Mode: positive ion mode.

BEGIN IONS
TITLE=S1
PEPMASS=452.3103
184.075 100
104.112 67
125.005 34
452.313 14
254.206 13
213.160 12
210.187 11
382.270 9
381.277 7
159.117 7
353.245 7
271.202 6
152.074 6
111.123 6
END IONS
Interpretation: Best ion formula, uncertain: C22H47NO6P+. This scan alone may not settle the call. Some main peaks are unassigned, so the spectrum may be mixed. It comes off at 5.3 min.

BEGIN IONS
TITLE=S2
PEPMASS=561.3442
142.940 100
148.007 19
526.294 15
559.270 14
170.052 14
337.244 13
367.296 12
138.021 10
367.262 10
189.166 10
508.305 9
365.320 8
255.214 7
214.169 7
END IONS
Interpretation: Best ion formula, uncertain: C29H53O8S+. This scan alone may not settle the call. It comes off at 5.4 min.

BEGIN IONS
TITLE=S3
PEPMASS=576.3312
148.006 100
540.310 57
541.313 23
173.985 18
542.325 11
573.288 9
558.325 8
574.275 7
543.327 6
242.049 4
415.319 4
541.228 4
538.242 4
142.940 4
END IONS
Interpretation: Best ion formula, uncertain: C30H51NNaO6S+. Likely class: Steroids and steroid derivatives. (p = 0.70). It comes off at 5.5 min.
Fragment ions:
- 558.325: C30H49NNaO5S+
- 242.049: C10H12NO4S+
- 173.985: C5H4NO4S+
- 148.006: C4H6NO3S+
- 142.940: C2NaO4S+
Candidates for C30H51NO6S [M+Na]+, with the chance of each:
- CC(C=CC(C)C1CCC2C3C(O)CC4CC(O)CCC4(C)C3CCC12C)C(C)C(=O)NCCS(=O)(=O)O (in silico), p=0.07
- CC(C)C(C=CC(C)C1CCC2C3C(O)CC4CC(O)CCC4(C)C3CCC12C)C(=O)NCCS(=O)(=O)O (in silico), p=0.03
- other, p=0.90

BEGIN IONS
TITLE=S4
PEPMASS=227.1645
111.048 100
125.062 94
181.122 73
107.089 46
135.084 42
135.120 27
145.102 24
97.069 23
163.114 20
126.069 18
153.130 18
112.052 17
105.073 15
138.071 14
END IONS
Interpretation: Losses from the precursor: C2H6O to 181.122. It comes off at 5.8 min.

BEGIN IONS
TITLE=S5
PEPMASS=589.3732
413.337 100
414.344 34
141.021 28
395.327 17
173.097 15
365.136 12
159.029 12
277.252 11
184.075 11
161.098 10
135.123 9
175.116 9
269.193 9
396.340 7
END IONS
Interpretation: Best ion formula, uncertain: C34H53O8+. Some main peaks are unassigned, so the spectrum may be mixed. It comes off at 6.2 min.

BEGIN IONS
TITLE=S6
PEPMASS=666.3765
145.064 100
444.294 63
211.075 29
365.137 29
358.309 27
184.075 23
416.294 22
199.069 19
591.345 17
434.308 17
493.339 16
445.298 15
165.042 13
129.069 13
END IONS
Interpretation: Losses from the precursor: C2H5NO2 to 591.345. Low-mass fragments fit 129.069 C10H9+. It comes off at 6.3 min.

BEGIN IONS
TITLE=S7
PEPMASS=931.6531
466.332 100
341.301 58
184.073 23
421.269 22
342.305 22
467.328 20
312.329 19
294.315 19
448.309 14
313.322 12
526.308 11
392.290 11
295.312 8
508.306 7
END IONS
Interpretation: Best ion formula, uncertain: C53H92N2O9P+. (p = 0.76). It comes off at 6.5 min.
Fragment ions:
- 526.308: C31H45NO4P+
- 392.290: C20H43NO4P+
- 313.322: C19H41N2O+
- 295.312: C19H39N2+
- 294.315: C20H40N+
- 184.073: C5H15NO4P+

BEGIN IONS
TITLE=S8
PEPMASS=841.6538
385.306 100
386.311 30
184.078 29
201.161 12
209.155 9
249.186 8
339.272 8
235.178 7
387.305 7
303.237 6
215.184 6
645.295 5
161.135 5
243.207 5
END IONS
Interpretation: Best ion formula, uncertain: C52H89O8+. Another ion of the same compound would help confirm this. Some main peaks are unassigned, so the spectrum may be mixed. It comes off at 6.7 min.

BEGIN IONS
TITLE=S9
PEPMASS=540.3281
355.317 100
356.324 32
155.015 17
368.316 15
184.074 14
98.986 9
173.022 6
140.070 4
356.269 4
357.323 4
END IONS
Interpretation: Composition C25H51NO9P+; not identified further. It comes off at 6.8 min.

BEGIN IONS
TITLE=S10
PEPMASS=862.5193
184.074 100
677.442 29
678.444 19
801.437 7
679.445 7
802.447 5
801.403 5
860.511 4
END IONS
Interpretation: Best ion formula, uncertain: C47H77NO11P+. (p = 0.62). It comes off at 6.9 min.
Fragment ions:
- 678.444: C38H65NO7P+

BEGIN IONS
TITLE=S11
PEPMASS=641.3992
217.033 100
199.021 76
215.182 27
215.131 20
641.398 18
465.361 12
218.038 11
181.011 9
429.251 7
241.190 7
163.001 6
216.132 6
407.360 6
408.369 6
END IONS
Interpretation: Best ion formula, uncertain: C36H58NaO8+. (p = 0.80). It comes off at 6.9 min.
Fragment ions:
- 641.398: C36H58NaO8+ precursor
- 465.361: C28H49O5+
- 199.021: C6H8NaO6+
- 181.011: C6H6NaO5+
- 163.001: C6H4NaO4+

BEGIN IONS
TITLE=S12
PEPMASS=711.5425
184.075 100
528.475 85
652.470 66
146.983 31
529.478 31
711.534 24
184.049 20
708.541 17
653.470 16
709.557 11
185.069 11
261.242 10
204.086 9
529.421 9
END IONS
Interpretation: Likely formula C40H75N2O6P ([M+H]+, ion C40H76N2O6P+). (p = 0.76). It comes off at 8.4 min.
Fragment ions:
- 652.470: C37H67NO6P+
- 528.475: C35H62NO2+
- 261.242: C15H33O3+
- 185.069: C4H14N2O4P+
- 184.075: C12H10NO+
- 146.983: C4H4O4P+

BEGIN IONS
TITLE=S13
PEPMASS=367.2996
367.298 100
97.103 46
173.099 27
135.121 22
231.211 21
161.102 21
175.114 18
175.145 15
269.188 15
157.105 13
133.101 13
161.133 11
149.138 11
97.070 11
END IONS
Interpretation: Low-mass fragments fit 161.133 C12H17+, 149.138 C5H17N4O+, 133.101 C10H13+. It comes off at 8.6 min.

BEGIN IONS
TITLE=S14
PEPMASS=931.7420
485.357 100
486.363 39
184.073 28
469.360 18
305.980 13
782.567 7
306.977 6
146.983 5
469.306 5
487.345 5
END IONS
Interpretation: Tentatively the lipid PS O-46:2 (C52H100NO9P, [M+NH4]+). (p = 0.59). It comes off at 8.8 min.
Fragment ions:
- 184.073: C5H15NO4P+
- 146.983: C4H4O4P+

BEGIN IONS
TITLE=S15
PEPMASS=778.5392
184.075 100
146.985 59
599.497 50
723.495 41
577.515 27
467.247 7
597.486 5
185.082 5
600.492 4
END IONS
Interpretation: Likely formula C44H76NO8P ([M+H]+, ion C44H77NO8P+). Likely class: Glycerophospholipids. (p = 0.88). It comes off at 8.9 min.
Fragment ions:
- 723.495: C41H72O8P+
- 184.075: C12H10NO+
- 146.985: C4H4O4P+

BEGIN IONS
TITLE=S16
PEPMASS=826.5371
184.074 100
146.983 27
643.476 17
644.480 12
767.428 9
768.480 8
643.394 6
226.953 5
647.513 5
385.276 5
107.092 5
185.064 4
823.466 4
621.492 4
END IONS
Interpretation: Probably PC 40:9;O, C48H78NO9P, as [M+H-H2O]+. (p = 0.76). It comes off at 9.0 min.

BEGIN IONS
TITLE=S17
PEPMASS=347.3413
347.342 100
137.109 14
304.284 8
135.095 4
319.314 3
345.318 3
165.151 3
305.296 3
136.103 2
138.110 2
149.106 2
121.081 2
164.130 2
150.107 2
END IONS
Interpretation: Best ion formula, uncertain: C23H43N2+. It comes off at 9.1 min.

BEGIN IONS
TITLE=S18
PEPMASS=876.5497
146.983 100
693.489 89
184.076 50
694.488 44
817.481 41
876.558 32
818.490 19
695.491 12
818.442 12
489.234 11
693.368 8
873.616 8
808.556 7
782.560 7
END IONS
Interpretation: Likely formula C50H80NO8P ([M+Na]+, ion C50H80NNaO8P+). Likely class: Glycerophospholipids. (p = 0.89). It comes off at 9.1 min.
Fragment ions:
- 876.558: C50H80NNaO8P+ precursor
- 817.481: C47H71NaO8P+
- 694.488: C41H70NNaO4P+
- 184.076: C12H10NO+

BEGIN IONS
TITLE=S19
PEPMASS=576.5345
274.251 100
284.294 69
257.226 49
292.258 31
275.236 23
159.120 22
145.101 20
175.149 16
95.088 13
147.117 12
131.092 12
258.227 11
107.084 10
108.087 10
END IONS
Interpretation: Likely formula C37H69NO3 ([M+H]+, ion C37H70NO3+). (p = 0.89). It comes off at 9.4 min.
Fragment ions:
- 284.294: C18H38NO+
- 275.236: C19H31O+
- 274.251: C19H32N+
- 257.226: C19H29+
- 175.149: C13H19+
- 147.117: C11H15+
- 145.101: C11H13+
- 107.084: C8H11+

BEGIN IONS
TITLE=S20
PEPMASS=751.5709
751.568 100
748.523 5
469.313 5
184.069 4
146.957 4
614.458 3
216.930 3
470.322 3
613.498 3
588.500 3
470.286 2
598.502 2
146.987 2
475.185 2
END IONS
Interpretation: Best ion formula, uncertain: C43H80N2O6P+. It comes off at 9.5 min.

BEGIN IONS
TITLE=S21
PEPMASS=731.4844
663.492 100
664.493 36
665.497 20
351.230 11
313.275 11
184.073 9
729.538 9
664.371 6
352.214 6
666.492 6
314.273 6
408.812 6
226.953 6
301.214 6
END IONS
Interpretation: Candidate ion formulas, none certain: C39H72O10P+ 0.28. It comes off at 9.6 min.

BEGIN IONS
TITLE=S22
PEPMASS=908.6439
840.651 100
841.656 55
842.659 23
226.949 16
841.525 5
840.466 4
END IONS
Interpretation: Best ion formula, uncertain: C49H91NNaO12+. Another ion of the same compound would help confirm this. (p = 0.57). It comes off at 9.8 min.

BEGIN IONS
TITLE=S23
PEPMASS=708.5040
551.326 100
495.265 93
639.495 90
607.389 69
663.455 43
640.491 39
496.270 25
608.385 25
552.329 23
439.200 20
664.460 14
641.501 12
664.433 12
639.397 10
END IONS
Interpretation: Candidate ion formulas, none certain: C37H76NO7P2+ 0.09. It comes off at 9.8 min.

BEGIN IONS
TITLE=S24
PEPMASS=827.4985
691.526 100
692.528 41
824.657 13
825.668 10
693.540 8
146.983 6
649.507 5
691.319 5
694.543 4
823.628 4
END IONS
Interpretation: Best ion formula, uncertain: C46H77KO8P+. Another ion of the same compound would help confirm this. It comes off at 10.0 min.

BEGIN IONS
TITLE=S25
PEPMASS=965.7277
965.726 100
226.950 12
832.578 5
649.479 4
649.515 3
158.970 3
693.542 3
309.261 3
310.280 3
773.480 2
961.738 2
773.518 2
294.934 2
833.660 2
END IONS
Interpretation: Best ion formula, uncertain: C55H102N2O9P+. It comes off at 10.3 min.

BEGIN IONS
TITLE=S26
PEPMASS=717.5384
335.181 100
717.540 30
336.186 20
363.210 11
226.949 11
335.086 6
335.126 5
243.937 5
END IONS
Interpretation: Best ion formula, uncertain: C45H74NaO5+. This scan alone may not settle the call. It comes off at 11.3 min.

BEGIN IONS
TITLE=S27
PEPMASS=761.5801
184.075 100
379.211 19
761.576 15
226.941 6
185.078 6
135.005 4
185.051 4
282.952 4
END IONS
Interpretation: Best ion formula, uncertain: C41H82N2O8P+. It comes off at 11.6 min.
Fragment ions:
- 761.576: C41H82N2O8P+ precursor
- 184.075: C12H10NO+

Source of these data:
Source given for the study: animalia
Mass spectrometer: maXis
Preparation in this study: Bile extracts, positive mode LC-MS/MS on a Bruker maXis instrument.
Method: positive mode LC-MS/MS, maXis
Material: bile
Title: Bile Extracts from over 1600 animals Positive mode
Keywords: Bile Acids, Animals, Bile Salts
